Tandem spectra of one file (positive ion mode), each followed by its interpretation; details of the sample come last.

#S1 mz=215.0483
++++, above 50% of base peak: m/z 53.0388 [C4H5+], 95.0491 [C6H7O+], 96.0524, 141.0004 [C6H5O2S+ (loss of C2H6N2O)], 142.0038, 158.0270 [C6H8NO2S+ (loss of C2H3NO)], 159.0304, 169.0607 [C7H9N2O3+ (loss of CH2S)]
+++, 20-50%: m/z 54.0422, 78.0419, 105.0447 [C6H5N2+], 106.0480, 125.0709 [C6H9N2O+ (loss of C2H2O2S)]
++, 5-20%: m/z 51.0232 [C4H3+], 57.0700 [C4H9+], 77.0385 [C6H5+], 97.0760 [C5H9N2+], 215.0487 [C8H11N2O3S+ precursor]
Best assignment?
Composition C8H11N2O3S+; not identified further. The spectrum may be mixed. It comes off at 6.4 min. Collision energy 57.

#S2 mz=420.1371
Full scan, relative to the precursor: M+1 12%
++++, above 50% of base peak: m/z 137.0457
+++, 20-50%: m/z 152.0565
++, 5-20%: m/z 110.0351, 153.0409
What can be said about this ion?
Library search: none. Candidate ion formulas, none certain: C14H22N5O10+, score 0.11. By mass alone: 137.0457 C5H5N4O+, 110.0351 C4H4N3O+. It comes off at 6.5 min. Collision energy 57.

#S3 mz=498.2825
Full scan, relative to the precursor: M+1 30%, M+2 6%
++++, above 50% of base peak: m/z 88.0394 [C3H6NO2+], 313.2729 [C19H37O3+]
+++, 20-50%: m/z 57.0701 [C4H9+], 98.9842 [H4O4P+], 106.0499 [C3H8NO3+], 393.2399 [C19H38O6P+]
++, 5-20%: m/z 57.0337 [C3H5O+], 60.0444 [C2H6NO+], 65.0504, 67.0543 [C5H7+], 70.0289 [C3H4NO+], 71.0855 [C5H11+], 81.0698 [C6H9+], 85.1013 [C6H13+], 95.0854 [C7H11+], 120.8854, 155.0102 [C3H8O5P+], 326.2702
Which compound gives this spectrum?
Tentatively the lipid LPS 16:0 (C22H44NO9P, [M+H]+). It comes off at 6.5 min. Collision energy 57.

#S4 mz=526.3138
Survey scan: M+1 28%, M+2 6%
++++, above 50% of base peak: m/z 88.0393 [C3H6NO2+], 98.9842 [H4O4P+], 341.3048 [C21H41O3+]
+++, 20-50%: m/z 57.0701 [C4H9+], 106.0499 [C3H8NO3+], 155.0104 [C3H8O5P+], 421.2711 [C21H42O6P+]
++, 5-20%: m/z 55.0545 [C4H7+], 57.0337 [C3H5O+], 60.0446 [C2H6NO+], 67.0543 [C5H7+], 69.0699 [C5H9+], 71.0856 [C5H11+], 81.0700 [C6H9+], 85.1012 [C6H13+], 95.0855 [C7H11+], 354.3001 [C21H40NO3+]
+, below 5%: m/z 83.0855 [C6H11+]
What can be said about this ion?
Tentatively the lipid LPS 18:0 (C24H48NO9P, [M+H]+). It comes off at 6.4 min. Collision energy 57.

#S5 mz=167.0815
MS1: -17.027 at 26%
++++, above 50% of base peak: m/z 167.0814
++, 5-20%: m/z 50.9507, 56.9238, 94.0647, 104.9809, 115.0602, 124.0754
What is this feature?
Ion formula probably C8H11N2O2+. It comes off at 6.5 min. Collision energy 57.

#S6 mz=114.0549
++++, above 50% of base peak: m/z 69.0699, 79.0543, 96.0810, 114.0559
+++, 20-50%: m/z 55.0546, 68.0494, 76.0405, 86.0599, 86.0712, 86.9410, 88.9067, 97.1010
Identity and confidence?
C5H8NO2+; most likely C5H7NO2 as [M+H]+. No structure assigned. The spectrum may be mixed. It comes off at 6.4 min. Collision energy 57.

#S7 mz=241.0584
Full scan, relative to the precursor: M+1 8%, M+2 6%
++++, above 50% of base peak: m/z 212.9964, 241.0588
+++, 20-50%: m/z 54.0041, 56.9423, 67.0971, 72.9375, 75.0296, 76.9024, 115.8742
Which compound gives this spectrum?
Composition C8H14KN2O4+; not identified further. This ion alone may not settle the call. Much of the strong signal is not assigned to this ion. It comes off at 6.4 min. Collision energy 57.

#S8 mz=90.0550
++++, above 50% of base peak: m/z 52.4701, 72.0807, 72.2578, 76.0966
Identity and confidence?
Composition C3H8NO2+; not identified further. This scan alone may not settle the call. Much of the strong signal is not assigned to this ion. It comes off at 6.3 min. Collision energy 57.

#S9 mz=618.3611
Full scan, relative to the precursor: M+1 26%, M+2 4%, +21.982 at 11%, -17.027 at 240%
++++, above 50% of base peak: m/z 341.3055 [C21H41O3+]
+++, 20-50%: m/z 98.9847 [H4O4P+]
++, 5-20%: m/z 57.0700 [C4H9+], 93.9946, 133.0158, 155.0117, 496.9645, 565.3060, 600.3480, 608.2637
What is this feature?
Probably LPI 18:0, C27H53O12P, as [M+NH4]+. It comes off at 6.5 min. Collision energy 57.

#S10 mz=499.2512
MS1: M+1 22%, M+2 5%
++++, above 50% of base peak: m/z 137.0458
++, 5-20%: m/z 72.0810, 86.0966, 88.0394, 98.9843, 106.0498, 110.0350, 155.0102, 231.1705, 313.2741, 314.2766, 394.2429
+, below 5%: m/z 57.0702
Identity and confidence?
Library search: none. No formula scored well. By mass alone: 137.0458 C5H5N4O+, 110.0350 C4H4N3O+, 106.0498 C3H8NO3+, 88.0394 C3H6NO2+, 86.0966 C5H12N+, 72.0810 C4H10N+. It comes off at 6.5 min. Collision energy 57.

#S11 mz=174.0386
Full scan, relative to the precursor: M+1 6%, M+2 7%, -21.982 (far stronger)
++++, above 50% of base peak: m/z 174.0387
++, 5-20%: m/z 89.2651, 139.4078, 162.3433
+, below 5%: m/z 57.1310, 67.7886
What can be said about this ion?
Composition C5H5N5NaO+; not identified further. This ion alone may not settle the call. It comes off at 6.5 min. Collision energy 57.

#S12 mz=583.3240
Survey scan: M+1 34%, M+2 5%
++++, above 50% of base peak: m/z 98.9842 [H4O4P+], 155.0103 [C3H8O5P+], 341.3049 [C21H41O3+]
+++, 20-50%: m/z 57.0701 [C4H9+]
++, 5-20%: m/z 57.0337 [C3H5O+], 67.0543 [C5H7+], 71.0856 [C5H11+], 81.0335 [C5H5O+], 81.0699 [C6H9+], 85.1012 [C6H13+], 95.0856 [C7H11+], 97.1011 [C7H13+], 267.2680 [C18H35O+], 317.0630 [C9H18O10P+], 421.2714 [C21H42O6P+], 429.3206 [C24H45O6+], 565.3132 [C27H50O10P+ (loss of H2O)]
+, below 5%: m/z 55.0545 [C4H7+]
Which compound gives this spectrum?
Probably LPI 18:0, C27H53O12P, as [M+H-H2O]+. It comes off at 6.5 min. Collision energy 57.

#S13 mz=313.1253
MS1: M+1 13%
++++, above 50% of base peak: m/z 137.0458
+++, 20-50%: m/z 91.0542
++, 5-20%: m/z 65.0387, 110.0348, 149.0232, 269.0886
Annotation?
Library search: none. Candidate ion formulas, none certain: C11H17N6O5+, score 0.71. If C11H17N6O5+: assigned ions: 269.0886 C10H13N4O5+, 137.0458 C5H5N4O+, 110.0348 C4H4N3O+, 91.0542 C7H7+, 65.0387 C5H5+. It comes off at 6.3 min. Collision energy 57.

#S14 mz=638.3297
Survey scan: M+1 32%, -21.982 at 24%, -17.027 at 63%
++++, above 50% of base peak: m/z 361.2728 [C23H37O3+]
+++, 20-50%: m/z 79.0540 [C6H7+], 91.0542 [C7H7+], 93.0699 [C7H9+], 489.5940
++, 5-20%: m/z 72.9984, 136.0464, 227.9482, 263.0956, 315.8923
What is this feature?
Tentatively the lipid LPI 20:4 (C29H49O12P, [M+NH4]+). It comes off at 6.5 min. Collision energy 57.

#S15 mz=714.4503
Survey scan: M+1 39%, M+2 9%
++++, above 50% of base peak: m/z 70.0652 [C4H8N+], 714.4506 [C32H60N9O9+ precursor]
+++, 20-50%: m/z 60.0446 [C2H6NO+]
++, 5-20%: m/z 86.0964 [C5H12N+], 95.0603 [C5H7N2+], 112.0870 [C5H10N3+], 115.0864 [C5H11N2O+], 227.1138 [C9H15N4O3+]
+, below 5%: m/z 68.0496 [C4H6N+], 86.0600 [C4H8NO+], 105.0661 [C3H9N2O2+], 113.0710 [C5H9N2O+], 114.0551 [C5H8NO2+], 225.1708 [C11H21N4O+], 357.1886 [C14H25N6O5+]
Identity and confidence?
Ion formula probably C32H60N9O9+. It comes off at 6.4 min. Collision energy 57.

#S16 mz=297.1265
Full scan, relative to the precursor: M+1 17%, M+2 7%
++++, above 50% of base peak: m/z 120.0808 [C8H10N+]
+++, 20-50%: m/z 56.0497 [C3H6N+], 61.0109 [C2H5S+], 103.0542 [C8H7+], 104.0529 [C4H10NS+]
++, 5-20%: m/z 95.0493 [C6H7O+], 150.0587 [C5H12NO2S+], 297.1265 [C14H21N2O3S+ precursor]
Which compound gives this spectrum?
Likely H-Phe-Met-OH, CSCCC(NC(=O)C(N)Cc1ccccc1)C(=O)O or a close isomer (C14H20N2O3S, [M+H]+). Class: Carboxylic acids and derivatives. It comes off at 6.4 min. Collision energy 57.
Structure candidates for C14H20N2O3S [M+H]+, most likely first: H-Phe-Met-OH, CSCCC(NC(=O)C(N)Cc1ccccc1)C(=O)O (82%); other (18%)

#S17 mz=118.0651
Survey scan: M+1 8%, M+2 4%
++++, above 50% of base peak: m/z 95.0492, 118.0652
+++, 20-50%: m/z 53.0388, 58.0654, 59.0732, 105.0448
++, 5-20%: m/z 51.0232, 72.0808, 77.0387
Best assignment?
Composition C8H8N+; not identified further. It comes off at 6.4 min. Collision energy 57.

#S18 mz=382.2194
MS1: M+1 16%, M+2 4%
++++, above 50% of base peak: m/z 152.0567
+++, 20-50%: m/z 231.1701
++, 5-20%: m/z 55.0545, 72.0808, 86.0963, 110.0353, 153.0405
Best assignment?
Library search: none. No formula scored well. By mass alone: 110.0353 C4H4N3O+, 86.0963 C5H12N+, 72.0808 C4H10N+, 55.0545 C4H7+. It comes off at 6.5 min. Collision energy 57.

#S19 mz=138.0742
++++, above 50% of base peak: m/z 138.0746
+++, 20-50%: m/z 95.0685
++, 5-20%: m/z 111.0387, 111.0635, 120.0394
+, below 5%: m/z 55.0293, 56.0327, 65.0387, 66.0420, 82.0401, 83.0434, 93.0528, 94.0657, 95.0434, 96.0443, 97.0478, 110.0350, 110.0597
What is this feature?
Composition C7H9N2O+; not identified further. What was isolated is the M+1 isotope of that ion. The spectrum may be mixed. It comes off at 6.3 min. Collision energy 57.

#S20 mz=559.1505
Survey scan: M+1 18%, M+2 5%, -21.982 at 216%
++++, above 50% of base peak: m/z 159.0277 [C5H4N4NaO+], 291.0697 [C10H12N4NaO5+]
What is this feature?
[2M+Na]+ of C10H12N4O5; a weak lead is Inosine, O=c1nc[nH]c2c1ncn2C1OC(CO)C(O)C1O or something close to it. This ion alone may not settle the call. It comes off at 6.4 min. Collision energy 57.

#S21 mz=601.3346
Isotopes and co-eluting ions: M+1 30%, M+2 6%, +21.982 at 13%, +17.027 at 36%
++++, above 50% of base peak: m/z 341.3048 [C21H41O3+]
+++, 20-50%: m/z 57.0701 [C4H9+], 98.9842 [H4O4P+]
++, 5-20%: m/z 57.0337 [C3H5O+], 67.0543 [C5H7+], 71.0855 [C5H11+], 81.0335 [C5H5O+], 81.0699 [C6H9+], 85.1011 [C6H13+], 95.0856 [C7H11+], 155.0104 [C3H8O5P+], 421.2708 [C21H42O6P+]
+, below 5%: m/z 55.0545 [C4H7+], 317.0632 [C9H18O10P+], 565.3145 [C27H50O10P+ (loss of 2 H2O)]
What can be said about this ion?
Probably LPI 18:0, C27H53O12P, as [M+H]+. It comes off at 6.5 min. Collision energy 57.

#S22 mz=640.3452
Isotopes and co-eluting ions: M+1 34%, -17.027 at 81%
++++, above 50% of base peak: m/z 363.2890 [C23H39O3+]
+++, 20-50%: m/z 67.0542 [C5H7+]
++, 5-20%: m/z 55.0545 [C4H7+], 57.0337 [C3H5O+], 57.0700 [C4H9+], 75.8898, 79.0542 [C6H7+], 81.0699 [C6H9+], 91.0541 [C7H7+], 93.0696 [C7H9+], 95.0855 [C7H11+], 98.9842 [H4O4P+], 107.0851 [C8H11+], 127.0098, 155.0072, 223.1400, 455.3325
What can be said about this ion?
Tentatively the lipid LPI 20:3 (C29H51O12P, [M+NH4]+). It comes off at 6.4 min. Collision energy 57.

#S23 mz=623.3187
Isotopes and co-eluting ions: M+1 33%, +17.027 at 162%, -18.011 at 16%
++++, above 50% of base peak: m/z 363.2888 [C23H39O3+]
+++, 20-50%: m/z 67.0543 [C5H7+], 79.0542 [C6H7+], 81.0700 [C6H9+]
++, 5-20%: m/z 55.0544 [C4H7+], 57.0336 [C3H5O+], 69.0700 [C5H9+], 91.0544 [C7H7+], 93.0698 [C7H9+], 95.0492 [C6H7O+], 95.0854 [C7H11+], 98.9844 [H4O4P+], 107.0857 [C8H11+], 121.1013 [C9H13+], 205.1955 [C15H25+], 217.1531, 271.2421 [C20H31+]
+, below 5%: m/z 363.3399
Best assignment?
Tentatively the lipid LPI 20:3 (C29H51O12P, [M+H]+). It comes off at 6.4 min. Collision energy 57.

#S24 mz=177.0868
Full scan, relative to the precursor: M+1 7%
++++, above 50% of base peak: m/z 60.0446 [C2H6NO+]
++, 5-20%: m/z 90.0548 [C3H8NO2+ (loss of C3H5NO2)]
+, below 5%: m/z 159.0764 [C6H11N2O3+ (loss of H2O)]
Annotation?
[M+H]+ of C6H12N2O4; a weak lead is H-ser-ala-oh, CC(NC(=O)C(N)CO)C(=O)O or something close to it. Class: Carboxylic acids and derivatives. It comes off at 6.3 min. Collision energy 57.
Structure candidates for C6H12N2O4 [M+H]+, most likely first: H-ser-ala-oh, CC(NC(=O)C(N)CO)C(=O)O (69%); other (31%)

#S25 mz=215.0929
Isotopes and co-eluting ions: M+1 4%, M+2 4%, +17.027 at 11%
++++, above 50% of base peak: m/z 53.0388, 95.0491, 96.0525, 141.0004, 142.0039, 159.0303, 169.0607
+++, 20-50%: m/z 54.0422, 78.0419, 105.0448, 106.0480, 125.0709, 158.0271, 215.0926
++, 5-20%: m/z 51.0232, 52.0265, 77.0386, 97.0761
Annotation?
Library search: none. No formula scored well. Neutral losses: C4H8 to 159.0303. By mass alone: 125.0709 C6H9N2O+, 105.0448 C6H5N2+, 97.0761 C5H9N2+, 95.0491 C6H7O+, 77.0386 C6H5+, 53.0388 C4H5+, 51.0232 C4H3+. It comes off at 6.3 min. Collision energy 57.

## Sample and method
Organism: Homo sapiens
Instrument: Thermo Q Exactive HF hybrid Orbitrap
This injection: time: 4 days; strain: A549; treatment: mock infection (DMEM only); material: A549 cells; genotype: Human
Title: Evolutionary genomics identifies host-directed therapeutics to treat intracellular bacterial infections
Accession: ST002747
